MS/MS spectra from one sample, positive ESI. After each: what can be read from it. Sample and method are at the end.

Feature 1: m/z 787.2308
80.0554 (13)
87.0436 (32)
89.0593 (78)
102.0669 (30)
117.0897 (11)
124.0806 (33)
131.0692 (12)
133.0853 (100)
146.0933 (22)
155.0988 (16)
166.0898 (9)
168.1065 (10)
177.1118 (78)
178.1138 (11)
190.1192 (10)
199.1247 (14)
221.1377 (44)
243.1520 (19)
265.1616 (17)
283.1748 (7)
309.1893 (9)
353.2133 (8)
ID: By mass alone: 89.0593 C4H9O2+, 87.0436 C4H7O2+. Possible markers: 89.0593 (polyethylene glycol unit). Observed at 267 s.

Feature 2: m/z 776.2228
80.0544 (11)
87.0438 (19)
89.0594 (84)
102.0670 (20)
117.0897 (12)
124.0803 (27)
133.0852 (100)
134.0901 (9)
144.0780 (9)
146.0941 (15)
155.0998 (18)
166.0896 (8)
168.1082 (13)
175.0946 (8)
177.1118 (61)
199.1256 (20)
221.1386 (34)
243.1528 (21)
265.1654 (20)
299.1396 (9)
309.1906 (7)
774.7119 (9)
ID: By mass alone: 89.0594 C4H9O2+, 87.0438 C4H7O2+. Possible markers: 89.0594 (polyethylene glycol unit). Observed at 265 s.

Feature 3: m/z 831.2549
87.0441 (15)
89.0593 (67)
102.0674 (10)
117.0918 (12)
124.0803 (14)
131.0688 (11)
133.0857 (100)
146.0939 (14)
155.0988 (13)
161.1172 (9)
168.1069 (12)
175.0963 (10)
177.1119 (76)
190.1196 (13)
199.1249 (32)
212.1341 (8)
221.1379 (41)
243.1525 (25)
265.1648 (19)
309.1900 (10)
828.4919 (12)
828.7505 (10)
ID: By mass alone: 161.1172 C8H17O3+, 89.0593 C4H9O2+, 87.0441 C4H7O2+. Possible markers: 89.0593 (polyethylene glycol unit). Observed at 268 s.

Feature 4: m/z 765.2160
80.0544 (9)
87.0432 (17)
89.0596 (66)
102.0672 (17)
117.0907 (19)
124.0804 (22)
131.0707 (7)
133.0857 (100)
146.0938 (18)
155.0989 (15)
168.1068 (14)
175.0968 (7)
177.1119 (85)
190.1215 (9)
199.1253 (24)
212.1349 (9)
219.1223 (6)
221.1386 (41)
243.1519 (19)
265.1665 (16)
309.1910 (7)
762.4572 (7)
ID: By mass alone: 131.0707 C6H11O3+, 89.0596 C4H9O2+, 87.0432 C4H7O2+. Possible markers: 89.0596 (polyethylene glycol unit). Observed at 265 s.

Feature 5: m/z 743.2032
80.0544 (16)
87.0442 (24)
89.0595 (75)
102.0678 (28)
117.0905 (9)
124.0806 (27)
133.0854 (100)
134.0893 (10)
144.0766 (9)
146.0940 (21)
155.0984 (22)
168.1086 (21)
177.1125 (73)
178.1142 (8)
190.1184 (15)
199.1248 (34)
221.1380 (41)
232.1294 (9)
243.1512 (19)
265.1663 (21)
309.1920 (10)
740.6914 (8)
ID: By mass alone: 89.0595 C4H9O2+, 87.0442 C4H7O2+. Possible markers: 89.0595 (polyethylene glycol unit). Observed at 264 s.

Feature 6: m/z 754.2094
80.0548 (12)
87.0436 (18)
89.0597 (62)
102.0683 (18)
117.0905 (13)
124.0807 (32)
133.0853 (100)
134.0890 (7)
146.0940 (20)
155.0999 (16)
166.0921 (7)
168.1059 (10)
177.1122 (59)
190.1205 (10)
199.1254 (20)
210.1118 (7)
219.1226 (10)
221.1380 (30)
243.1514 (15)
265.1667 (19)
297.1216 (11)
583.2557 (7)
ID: By mass alone: 89.0597 C4H9O2+, 87.0436 C4H7O2+. Possible markers: 89.0597 (polyethylene glycol unit). Observed at 265 s.

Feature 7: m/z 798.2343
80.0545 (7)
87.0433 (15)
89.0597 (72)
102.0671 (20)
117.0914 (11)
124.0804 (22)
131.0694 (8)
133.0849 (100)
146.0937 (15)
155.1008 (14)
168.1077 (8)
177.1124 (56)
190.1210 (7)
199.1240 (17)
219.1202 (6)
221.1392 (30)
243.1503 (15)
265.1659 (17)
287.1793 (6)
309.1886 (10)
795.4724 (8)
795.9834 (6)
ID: By mass alone: 117.0914 C6H13O2+, 89.0597 C4H9O2+, 87.0433 C4H7O2+. Possible markers: 89.0597 (polyethylene glycol unit). Observed at 266 s.

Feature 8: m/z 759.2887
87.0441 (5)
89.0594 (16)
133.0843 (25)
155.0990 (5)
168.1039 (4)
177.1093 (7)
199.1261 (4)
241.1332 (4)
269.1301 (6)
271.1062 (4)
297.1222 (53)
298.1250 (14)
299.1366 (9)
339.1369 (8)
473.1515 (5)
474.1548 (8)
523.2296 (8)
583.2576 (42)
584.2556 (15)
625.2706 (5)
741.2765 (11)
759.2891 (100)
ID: Likely formula C39H42N4O12 ([M+H]+, ion C39H43N4O12+). A better scan would help confirm this. Observed at 267 s.
Fragment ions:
- 87.0441 C4H7O2+
- 89.0594 C4H9O2+
- 241.1332 C15H17N2O+
- 269.1301 C21H17+
- 271.1062 C15H15N2O3+
- 297.1222 C17H17N2O3+
- 299.1366 C17H19N2O3+
- 474.1548 C27H24NO7+
- 741.2765 C39H41N4O11+ loss of H2O
- 759.2891 precursor

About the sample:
Source: Homo sapiens
Mass spectrometer: maXis
Study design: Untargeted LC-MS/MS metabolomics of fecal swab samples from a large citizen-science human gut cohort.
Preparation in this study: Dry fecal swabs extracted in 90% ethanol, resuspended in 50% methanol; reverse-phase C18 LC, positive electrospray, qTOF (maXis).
Material: feces
Extract: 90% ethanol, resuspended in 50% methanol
Clinical group: unhealthy (not otherwise specified)
Dataset: AmericanGut3K dataset
Repository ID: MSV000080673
